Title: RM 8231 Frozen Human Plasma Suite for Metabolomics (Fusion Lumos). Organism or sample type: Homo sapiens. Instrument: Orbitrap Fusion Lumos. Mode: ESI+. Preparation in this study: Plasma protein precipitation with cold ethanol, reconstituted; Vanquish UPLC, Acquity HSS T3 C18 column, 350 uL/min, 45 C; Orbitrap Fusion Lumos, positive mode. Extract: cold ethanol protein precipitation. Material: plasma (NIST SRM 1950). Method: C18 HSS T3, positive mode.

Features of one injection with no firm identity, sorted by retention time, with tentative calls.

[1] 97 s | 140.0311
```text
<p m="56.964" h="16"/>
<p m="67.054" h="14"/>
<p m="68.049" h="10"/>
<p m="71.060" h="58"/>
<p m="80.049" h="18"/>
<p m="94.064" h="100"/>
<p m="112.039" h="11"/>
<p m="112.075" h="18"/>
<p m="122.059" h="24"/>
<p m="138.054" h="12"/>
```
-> Best ion formula, uncertain: C6H6NO3+. Much of the strong signal is not assigned to this ion.

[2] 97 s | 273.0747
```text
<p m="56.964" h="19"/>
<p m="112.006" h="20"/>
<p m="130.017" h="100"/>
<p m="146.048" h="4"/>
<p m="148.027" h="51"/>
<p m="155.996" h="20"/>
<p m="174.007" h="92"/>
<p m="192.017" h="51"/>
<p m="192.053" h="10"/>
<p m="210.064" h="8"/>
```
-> Probably not a sample metabolite as such: calcium adduct ion, CaC9H17N2O5+.

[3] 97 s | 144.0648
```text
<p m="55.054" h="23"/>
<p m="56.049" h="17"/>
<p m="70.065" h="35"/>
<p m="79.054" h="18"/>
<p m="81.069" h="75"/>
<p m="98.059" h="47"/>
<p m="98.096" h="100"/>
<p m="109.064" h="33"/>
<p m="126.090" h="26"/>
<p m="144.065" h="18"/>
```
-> Composition C6H10NO3+; not identified further.

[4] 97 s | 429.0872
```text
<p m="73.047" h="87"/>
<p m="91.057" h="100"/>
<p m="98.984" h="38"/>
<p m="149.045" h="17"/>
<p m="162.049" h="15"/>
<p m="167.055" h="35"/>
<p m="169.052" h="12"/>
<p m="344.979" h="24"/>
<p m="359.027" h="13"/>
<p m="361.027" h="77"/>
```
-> Likely siloxane background ion. This scan alone may not settle the call.

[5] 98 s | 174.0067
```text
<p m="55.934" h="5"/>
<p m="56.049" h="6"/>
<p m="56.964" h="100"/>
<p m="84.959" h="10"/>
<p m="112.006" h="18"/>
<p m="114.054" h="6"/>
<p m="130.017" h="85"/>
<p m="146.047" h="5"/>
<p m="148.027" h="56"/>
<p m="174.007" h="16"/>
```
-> Probably not a sample metabolite as such: calcium adduct ion, CaC4H8NO4+.

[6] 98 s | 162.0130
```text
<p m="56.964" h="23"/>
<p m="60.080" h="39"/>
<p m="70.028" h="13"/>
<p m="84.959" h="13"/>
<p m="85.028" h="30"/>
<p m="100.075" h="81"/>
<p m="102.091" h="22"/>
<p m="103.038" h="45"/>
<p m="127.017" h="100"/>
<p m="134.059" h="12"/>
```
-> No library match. Formula: undetermined.

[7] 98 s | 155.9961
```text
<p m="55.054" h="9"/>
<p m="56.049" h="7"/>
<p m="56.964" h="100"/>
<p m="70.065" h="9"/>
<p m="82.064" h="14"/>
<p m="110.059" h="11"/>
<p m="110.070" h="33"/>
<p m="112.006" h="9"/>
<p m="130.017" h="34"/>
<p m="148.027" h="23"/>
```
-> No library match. Formula: undetermined.

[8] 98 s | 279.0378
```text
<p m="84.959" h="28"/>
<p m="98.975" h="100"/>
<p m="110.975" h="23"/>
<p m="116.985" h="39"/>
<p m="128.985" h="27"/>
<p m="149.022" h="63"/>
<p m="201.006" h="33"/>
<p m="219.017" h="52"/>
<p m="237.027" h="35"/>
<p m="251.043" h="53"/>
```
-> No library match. Formula: undetermined. Neutral losses: CO to 251.043, C2H4O2 to 219.017, C6H10O5 to 116.985, C6H12O6 to 98.975.
